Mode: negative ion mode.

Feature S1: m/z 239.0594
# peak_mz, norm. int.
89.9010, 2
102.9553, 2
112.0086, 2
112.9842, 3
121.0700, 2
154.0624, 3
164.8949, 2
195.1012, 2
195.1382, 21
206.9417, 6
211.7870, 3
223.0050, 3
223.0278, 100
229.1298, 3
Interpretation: Ranked ion formulas (unconfirmed): C11H12ClN2O2- (34% of fragment height); C8H15O6S- (27% of fragment height). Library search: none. The spectrum may be mixed. Retention 27.5 min. Collision energy 21.5.

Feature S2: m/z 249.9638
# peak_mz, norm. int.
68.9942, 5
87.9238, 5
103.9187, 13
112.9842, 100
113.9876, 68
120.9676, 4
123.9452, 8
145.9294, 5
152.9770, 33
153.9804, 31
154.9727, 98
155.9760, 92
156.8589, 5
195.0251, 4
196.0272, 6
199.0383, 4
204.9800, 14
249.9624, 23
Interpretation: Likely inorganic or metal-containing ion. Estimated probability 0.80. The spectrum may be mixed. Retention 27.5 min. Collision energy 21.5.

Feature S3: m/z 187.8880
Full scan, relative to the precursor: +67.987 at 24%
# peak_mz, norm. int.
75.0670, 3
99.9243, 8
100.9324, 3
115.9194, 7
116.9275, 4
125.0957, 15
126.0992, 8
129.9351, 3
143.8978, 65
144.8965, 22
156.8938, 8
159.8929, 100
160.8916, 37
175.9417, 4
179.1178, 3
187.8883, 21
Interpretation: Likely inorganic or metal-containing ion. Estimated probability 0.80. Retention 27.4 min. Collision energy 21.5.

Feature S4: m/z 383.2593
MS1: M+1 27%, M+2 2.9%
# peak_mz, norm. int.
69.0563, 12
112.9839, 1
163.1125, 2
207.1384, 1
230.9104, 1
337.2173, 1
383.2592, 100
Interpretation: Composition C25H35O3-; not identified further. This scan alone may not settle the call. Retention 27.5 min. Collision energy 21.5.

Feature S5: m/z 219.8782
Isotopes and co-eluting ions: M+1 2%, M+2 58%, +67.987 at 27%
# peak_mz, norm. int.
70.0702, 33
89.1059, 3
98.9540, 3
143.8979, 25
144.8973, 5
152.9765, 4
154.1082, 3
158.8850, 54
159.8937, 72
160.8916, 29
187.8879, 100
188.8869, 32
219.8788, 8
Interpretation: Likely inorganic or metal-containing ion. Estimated probability 0.80. Retention 27.5 min. Collision energy 21.5.

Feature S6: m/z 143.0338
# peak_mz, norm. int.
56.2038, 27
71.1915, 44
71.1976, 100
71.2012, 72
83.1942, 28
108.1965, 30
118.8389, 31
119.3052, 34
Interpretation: Likely inorganic or metal-containing ion. This scan alone may not settle the call. Estimated probability 0.78. The spectrum may be mixed. Retention 27.6 min. Collision energy 21.5.

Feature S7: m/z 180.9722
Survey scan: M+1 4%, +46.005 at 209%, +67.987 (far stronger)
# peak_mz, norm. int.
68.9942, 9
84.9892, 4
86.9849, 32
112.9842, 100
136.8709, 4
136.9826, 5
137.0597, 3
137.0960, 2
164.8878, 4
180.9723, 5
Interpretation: Likely inorganic or metal-containing ion. Estimated probability 0.80. Retention 27.6 min. Collision energy 21.5.

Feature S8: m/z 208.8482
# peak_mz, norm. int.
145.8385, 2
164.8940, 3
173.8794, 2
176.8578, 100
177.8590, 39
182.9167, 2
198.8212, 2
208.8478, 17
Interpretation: Likely inorganic or metal-containing ion. Estimated probability 0.80. Retention 27.4 min. Collision energy 21.5.

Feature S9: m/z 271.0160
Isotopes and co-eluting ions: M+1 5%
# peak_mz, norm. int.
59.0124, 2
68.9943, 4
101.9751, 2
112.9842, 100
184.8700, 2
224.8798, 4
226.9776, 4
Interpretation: Likely inorganic or metal-containing ion. Estimated probability 0.80. Retention 27.4 min. Collision energy 21.5.

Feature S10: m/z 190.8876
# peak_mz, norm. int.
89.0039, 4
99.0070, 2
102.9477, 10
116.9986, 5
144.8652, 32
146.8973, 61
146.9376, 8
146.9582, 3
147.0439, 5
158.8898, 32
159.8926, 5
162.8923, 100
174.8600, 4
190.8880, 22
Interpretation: Likely inorganic or metal-containing ion. Estimated probability 0.80. The spectrum may be mixed. Retention 27.4 min. Collision energy 21.5.

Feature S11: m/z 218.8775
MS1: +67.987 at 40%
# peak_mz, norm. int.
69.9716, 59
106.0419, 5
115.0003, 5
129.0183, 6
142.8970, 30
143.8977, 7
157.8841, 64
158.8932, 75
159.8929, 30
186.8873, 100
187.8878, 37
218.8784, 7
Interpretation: Likely inorganic or metal-containing ion. Estimated probability 0.80. Retention 27.5 min. Collision energy 21.5.

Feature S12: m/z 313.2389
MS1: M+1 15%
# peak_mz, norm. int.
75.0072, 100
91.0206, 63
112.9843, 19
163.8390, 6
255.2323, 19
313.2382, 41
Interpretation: Ion C18H33O4-, likely [M-H]- of C18H34O4; structure open. Some main peaks are unassigned, so the spectrum may be mixed. Retention 27.4 min. Collision energy 21.5.

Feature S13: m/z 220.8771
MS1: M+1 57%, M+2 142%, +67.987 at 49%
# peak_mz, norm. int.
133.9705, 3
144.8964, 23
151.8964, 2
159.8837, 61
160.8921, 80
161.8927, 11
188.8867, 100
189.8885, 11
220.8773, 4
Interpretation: Likely inorganic or metal-containing ion. Estimated probability 0.80. Retention 27.5 min. Collision energy 21.5.

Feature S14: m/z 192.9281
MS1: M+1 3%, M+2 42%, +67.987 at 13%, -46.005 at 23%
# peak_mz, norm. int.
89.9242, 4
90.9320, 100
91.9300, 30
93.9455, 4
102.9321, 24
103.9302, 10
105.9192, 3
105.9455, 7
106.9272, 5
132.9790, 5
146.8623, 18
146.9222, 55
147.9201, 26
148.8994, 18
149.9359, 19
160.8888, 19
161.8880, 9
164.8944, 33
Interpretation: Likely inorganic or metal-containing ion. Estimated probability 0.80. Retention 27.5 min. Collision energy 21.5.

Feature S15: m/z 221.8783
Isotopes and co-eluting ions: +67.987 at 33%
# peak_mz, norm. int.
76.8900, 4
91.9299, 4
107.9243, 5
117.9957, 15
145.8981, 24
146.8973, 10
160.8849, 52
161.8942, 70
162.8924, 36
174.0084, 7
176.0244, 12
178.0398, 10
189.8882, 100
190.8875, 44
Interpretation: Likely inorganic or metal-containing ion. Estimated probability 0.80. Retention 27.5 min. Collision energy 21.5.

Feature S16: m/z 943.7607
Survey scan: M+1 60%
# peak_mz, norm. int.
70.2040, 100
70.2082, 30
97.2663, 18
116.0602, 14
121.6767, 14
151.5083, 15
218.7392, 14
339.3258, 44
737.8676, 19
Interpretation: Tentative composition C58H103O9-. Some main peaks are unassigned, so the spectrum may be mixed. Retention 27.6 min. Collision energy 21.5.

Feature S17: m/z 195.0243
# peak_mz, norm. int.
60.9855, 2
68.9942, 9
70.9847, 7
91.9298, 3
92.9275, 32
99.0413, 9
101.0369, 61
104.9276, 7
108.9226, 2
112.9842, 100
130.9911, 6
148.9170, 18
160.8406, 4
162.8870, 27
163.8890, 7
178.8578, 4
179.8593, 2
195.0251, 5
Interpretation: Likely inorganic or metal-containing ion. Estimated probability 0.80. The spectrum may be mixed. Retention 27.4 min. Collision energy 21.5.

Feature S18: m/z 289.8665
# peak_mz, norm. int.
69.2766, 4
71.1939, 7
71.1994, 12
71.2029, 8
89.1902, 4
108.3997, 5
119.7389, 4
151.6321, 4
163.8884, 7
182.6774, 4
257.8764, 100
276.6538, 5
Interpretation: Likely inorganic or metal-containing ion. This scan alone may not settle the call. Estimated probability 0.78. Retention 27.6 min. Collision energy 21.5.

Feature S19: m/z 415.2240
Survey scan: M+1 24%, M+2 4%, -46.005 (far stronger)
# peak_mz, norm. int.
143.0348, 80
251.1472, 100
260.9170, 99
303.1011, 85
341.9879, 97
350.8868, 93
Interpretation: Tentative composition C23H31N2O5-. This ion alone may not settle the call. Some main peaks are unassigned, so the spectrum may be mixed. Retention 27.5 min. Collision energy 21.5.

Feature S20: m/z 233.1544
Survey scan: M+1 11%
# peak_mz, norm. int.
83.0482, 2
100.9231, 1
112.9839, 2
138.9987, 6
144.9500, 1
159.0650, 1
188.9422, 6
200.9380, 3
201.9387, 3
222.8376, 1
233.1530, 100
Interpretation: Likely inorganic or metal-containing ion. This scan alone may not settle the call. Estimated probability 0.78. Retention 27.4 min. Collision energy 21.5.

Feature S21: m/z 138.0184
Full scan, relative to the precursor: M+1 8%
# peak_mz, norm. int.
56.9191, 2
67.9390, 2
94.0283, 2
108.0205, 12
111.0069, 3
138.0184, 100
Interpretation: Likely inorganic or metal-containing ion. This scan alone may not settle the call. Estimated probability 0.78. Retention 27.4 min. Collision energy 21.5.

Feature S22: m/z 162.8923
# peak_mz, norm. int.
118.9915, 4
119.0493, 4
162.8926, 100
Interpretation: Likely inorganic or metal-containing ion. This scan alone may not settle the call. Estimated probability 0.78. The spectrum may be mixed. Retention 27.4 min. Collision energy 21.5.

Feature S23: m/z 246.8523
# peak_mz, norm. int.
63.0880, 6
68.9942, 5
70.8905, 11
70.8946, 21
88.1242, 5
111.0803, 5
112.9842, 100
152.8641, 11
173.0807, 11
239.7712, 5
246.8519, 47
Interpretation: Likely inorganic or metal-containing ion. Estimated probability 0.80. Retention 27.5 min. Collision energy 21.5.

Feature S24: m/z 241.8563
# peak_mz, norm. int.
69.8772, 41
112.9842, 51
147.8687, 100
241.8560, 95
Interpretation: Likely inorganic or metal-containing ion. This scan alone may not settle the call. Estimated probability 0.78. Retention 27.5 min. Collision energy 21.5.

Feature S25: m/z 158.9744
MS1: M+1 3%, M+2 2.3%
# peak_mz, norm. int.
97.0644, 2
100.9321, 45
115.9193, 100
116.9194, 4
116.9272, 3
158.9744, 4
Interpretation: Likely inorganic or metal-containing ion. Estimated probability 0.80. Retention 27.4 min. Collision energy 21.5.

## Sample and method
Organism: Solanum lycopersicum
MS platform: Thermo Q Exactive Plus Orbitrap
Study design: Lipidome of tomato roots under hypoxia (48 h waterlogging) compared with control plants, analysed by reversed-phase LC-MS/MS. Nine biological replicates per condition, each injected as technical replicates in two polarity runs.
Strain: Moneymaker
Material: roots
Extract: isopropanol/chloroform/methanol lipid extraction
Treatment: hypoxia (48 h waterlogging)
Method: C30 reversed phase, negative mode
Project: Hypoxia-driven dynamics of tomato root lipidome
